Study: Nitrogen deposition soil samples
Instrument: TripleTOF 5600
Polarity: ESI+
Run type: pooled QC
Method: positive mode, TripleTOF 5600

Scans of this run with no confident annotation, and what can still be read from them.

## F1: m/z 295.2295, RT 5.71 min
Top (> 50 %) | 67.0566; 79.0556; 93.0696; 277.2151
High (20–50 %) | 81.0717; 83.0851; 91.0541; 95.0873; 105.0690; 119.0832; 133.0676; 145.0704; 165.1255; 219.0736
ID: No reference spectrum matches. No formula scored well. Low-mass fragments fit 83.0851 C6H11+, 79.0556 C6H7+.

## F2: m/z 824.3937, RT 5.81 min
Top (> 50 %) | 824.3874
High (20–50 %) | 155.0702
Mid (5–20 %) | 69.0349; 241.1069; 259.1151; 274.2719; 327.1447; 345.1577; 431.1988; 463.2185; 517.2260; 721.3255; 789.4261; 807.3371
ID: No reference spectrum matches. No formula scored well. Low-mass fragments fit 69.0349 C4H5O+.

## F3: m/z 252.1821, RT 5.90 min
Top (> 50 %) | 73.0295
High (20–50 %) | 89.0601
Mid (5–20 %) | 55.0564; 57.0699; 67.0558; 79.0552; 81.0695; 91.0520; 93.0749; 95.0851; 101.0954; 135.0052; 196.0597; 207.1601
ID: [M+NH4]+ of C11H22O5; a weak lead is 2-[2-(2-butoxyethoxy)ethoxy]ethyl formate, CCCCOCCOCCOCCOC=O or something close to it. Likely class: Carboxylic acids and derivatives.
Annotated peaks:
m/z 57.0699 C4H9+ loss of C7H17NO5
m/z 67.0558 C5H7+ loss of C6H19NO5
m/z 73.0295 C3H5O2+ loss of C8H21NO3
m/z 79.0552 C6H7+ loss of C5H19NO5
m/z 81.0695 C6H9+ loss of C5H17NO5
m/z 89.0601 C4H9O2+ loss of C7H17NO3
m/z 95.0851 C7H11+ loss of C4H15NO5
m/z 101.0954 C6H13O+ loss of C5H13NO4
m/z 207.1601 C10H23O4+ loss of CH3NO
Possible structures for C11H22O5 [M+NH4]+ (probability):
2-[2-(2-butoxyethoxy)ethoxy]ethyl formate, CCCCOCCOCCOCCOC=O: 38%
something else: 62%

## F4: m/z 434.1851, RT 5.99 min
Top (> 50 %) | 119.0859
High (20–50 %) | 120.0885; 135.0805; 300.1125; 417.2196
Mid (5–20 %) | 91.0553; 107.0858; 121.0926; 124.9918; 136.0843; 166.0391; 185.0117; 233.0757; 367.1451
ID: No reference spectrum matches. No formula scored well. Low-mass fragments fit 119.0859 C9H11+, 107.0858 C8H11+, 91.0553 C7H7+.

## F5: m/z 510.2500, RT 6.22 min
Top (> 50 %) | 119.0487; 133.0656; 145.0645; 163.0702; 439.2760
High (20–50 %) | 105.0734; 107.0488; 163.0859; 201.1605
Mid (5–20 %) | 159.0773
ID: Tentative composition C29H36NO7+. This ion alone may not settle the call.

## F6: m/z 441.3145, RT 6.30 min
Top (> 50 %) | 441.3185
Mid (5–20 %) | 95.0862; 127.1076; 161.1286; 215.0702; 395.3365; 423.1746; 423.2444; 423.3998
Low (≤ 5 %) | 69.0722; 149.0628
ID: Tentative composition C23H46NaO6+. This ion alone may not settle the call.

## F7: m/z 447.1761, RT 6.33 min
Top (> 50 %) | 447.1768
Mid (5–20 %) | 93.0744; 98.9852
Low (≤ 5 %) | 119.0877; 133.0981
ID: C25H28NaO6+; most likely C25H28O6 as [M+Na]+. No structure assigned. This ion alone may not settle the call.

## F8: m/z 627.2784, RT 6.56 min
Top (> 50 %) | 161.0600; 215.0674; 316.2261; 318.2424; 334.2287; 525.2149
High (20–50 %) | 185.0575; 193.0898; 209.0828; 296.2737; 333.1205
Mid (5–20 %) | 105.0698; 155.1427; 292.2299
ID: Tentative composition C32H44NaO11+.
Annotated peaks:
m/z 105.0698 C8H9+
m/z 155.1427 C10H19O+
m/z 161.0600 C10H9O2+
m/z 185.0575 C10H10NaO2+
m/z 209.0828 C11H13O4+
m/z 215.0674 C11H12NaO3+
m/z 333.1205 C14H21O9+

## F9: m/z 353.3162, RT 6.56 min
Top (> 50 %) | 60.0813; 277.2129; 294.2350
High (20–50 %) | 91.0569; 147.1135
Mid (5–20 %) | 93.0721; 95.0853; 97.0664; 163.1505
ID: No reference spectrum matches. No formula scored well. Low-mass fragments fit 97.0664 C6H9O+, 60.0813 C3H10N+.

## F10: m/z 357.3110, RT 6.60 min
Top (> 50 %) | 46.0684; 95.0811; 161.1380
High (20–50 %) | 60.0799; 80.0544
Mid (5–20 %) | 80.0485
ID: Tentative composition C20H41N2O3+. This ion alone may not settle the call.

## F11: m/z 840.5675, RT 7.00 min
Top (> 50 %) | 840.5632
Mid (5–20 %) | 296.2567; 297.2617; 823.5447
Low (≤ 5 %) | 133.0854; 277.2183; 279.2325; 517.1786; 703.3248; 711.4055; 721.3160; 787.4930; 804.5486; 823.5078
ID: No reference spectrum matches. No formula scored well. Neutral losses: NH3 to 823.5447, 2 H2O to 804.5486.

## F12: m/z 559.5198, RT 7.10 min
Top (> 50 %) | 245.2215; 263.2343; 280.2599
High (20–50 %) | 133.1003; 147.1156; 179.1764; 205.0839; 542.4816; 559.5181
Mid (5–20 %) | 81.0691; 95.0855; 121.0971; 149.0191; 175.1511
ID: Ion formula C36H67N2O2+; adduct and structure open. Much of the strong signal is not assigned to this ion.

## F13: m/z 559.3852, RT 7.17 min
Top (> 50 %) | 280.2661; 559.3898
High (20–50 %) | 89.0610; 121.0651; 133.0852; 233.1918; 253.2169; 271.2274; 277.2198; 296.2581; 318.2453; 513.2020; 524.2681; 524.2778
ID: Ion formula C30H55O9+; adduct and structure open. This ion alone may not settle the call.

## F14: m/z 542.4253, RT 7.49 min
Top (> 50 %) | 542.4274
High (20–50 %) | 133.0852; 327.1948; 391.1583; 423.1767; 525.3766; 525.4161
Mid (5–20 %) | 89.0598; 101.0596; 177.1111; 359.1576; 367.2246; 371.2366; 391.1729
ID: Ion formula C27H60NO9+; adduct and structure open. A better scan would help confirm this. Much of the strong signal is not assigned to this ion.

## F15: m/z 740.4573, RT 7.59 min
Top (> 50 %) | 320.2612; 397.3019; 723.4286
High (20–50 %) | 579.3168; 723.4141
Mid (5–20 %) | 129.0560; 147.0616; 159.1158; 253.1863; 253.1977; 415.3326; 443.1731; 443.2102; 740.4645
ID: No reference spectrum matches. Candidate ion formulas, none certain: C49H59FN3O2+ 0.12. Neutral losses: NH3 to 723.4286.

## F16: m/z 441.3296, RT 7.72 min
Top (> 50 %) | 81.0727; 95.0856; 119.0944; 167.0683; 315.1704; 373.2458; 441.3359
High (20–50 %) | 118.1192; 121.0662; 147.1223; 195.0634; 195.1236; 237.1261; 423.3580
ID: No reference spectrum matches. No formula scored well. Low-mass fragments fit 95.0856 C7H11+.

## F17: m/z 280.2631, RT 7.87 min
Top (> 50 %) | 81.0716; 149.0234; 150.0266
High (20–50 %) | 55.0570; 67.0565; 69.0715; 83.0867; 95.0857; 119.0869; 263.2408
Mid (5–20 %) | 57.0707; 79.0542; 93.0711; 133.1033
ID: Ion formula C18H34NO+; adduct and structure open. A better scan would help confirm this. Much of the strong signal is not assigned to this ion.

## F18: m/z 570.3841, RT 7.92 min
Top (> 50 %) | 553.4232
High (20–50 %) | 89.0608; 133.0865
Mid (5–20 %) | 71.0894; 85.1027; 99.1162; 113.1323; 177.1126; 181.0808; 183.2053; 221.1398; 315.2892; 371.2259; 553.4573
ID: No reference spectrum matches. No formula scored well. Low-mass fragments fit 113.1323 C8H17+, 99.1162 C7H15+, 89.0608 C4H9O2+, 85.1027 C6H13+. Commonly read as 89.0608 (polyethylene glycol unit), though other structures fit.

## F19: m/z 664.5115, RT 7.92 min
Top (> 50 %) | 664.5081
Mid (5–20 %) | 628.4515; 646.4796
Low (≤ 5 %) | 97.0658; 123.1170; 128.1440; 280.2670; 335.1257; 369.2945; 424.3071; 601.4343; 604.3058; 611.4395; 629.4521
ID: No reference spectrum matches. No formula scored well. Low-mass fragments fit 128.1440 C8H18N+, 123.1170 C9H15+.

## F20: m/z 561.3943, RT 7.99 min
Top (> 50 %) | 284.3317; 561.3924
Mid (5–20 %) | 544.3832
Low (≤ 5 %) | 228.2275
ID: Ion formula C28H58NaO9+; adduct and structure open. This ion alone may not settle the call.

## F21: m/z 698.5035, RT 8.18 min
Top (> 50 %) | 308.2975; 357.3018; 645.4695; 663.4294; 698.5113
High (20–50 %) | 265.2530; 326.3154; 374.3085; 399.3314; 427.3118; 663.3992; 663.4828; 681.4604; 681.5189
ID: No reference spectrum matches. No formula scored well.

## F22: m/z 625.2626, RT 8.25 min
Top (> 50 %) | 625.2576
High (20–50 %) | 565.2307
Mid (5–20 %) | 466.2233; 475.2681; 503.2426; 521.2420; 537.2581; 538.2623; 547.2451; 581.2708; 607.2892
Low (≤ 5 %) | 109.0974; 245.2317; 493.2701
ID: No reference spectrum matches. No formula scored well. Neutral losses: CO2 to 581.2708.

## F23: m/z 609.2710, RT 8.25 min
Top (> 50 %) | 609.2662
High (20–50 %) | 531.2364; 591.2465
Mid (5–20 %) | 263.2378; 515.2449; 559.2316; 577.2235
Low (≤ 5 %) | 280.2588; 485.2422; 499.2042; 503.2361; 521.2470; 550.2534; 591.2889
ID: Tentative composition C35H37N4O6+. Likely class: Tetrapyrroles and derivatives.
Annotated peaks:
m/z 499.2042 C33H27N2O3+ loss of C2H10N2O3
m/z 503.2361 C33H31N2O3+ loss of C2H6N2O3
m/z 521.2470 C33H33N2O4+ loss of C2H4N2O2
m/z 559.2316 C34H31N4O4+ loss of CH6O2
m/z 609.2662 precursor

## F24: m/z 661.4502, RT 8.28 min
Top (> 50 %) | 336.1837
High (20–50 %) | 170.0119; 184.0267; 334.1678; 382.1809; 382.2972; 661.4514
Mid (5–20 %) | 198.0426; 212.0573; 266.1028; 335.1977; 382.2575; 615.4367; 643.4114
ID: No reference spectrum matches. No formula scored well.

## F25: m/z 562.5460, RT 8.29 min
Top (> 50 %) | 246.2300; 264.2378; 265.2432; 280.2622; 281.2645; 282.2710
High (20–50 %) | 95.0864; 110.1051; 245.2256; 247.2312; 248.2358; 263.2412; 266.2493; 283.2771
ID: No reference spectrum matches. No formula scored well. Low-mass fragments fit 95.0864 C7H11+.

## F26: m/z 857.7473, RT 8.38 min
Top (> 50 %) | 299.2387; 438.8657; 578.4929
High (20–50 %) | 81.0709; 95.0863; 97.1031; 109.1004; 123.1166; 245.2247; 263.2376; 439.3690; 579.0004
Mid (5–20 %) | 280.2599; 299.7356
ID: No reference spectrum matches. No formula scored well. Low-mass fragments fit 95.0863 C7H11+, 81.0709 C6H9+.

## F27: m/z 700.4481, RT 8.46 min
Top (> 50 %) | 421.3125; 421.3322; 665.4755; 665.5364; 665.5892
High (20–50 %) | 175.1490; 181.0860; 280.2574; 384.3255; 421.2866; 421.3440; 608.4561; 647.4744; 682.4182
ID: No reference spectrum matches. No formula scored well.

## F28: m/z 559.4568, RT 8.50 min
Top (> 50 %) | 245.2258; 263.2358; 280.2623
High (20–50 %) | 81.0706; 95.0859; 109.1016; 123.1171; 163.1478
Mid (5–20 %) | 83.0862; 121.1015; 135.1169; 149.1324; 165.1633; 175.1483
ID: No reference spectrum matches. No formula scored well. Low-mass fragments fit 135.1169 C10H15+, 123.1171 C9H15+, 121.1015 C9H13+, 109.1016 C8H13+, 95.0859 C7H11+, 83.0862 C6H11+, 81.0706 C6H9+.

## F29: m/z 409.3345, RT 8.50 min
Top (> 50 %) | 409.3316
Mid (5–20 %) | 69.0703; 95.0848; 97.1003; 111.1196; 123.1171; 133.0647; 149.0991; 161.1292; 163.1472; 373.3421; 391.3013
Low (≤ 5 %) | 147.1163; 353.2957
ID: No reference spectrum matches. No formula scored well. Low-mass fragments fit 123.1171 C9H15+, 97.1003 C7H13+, 69.0703 C5H9+.
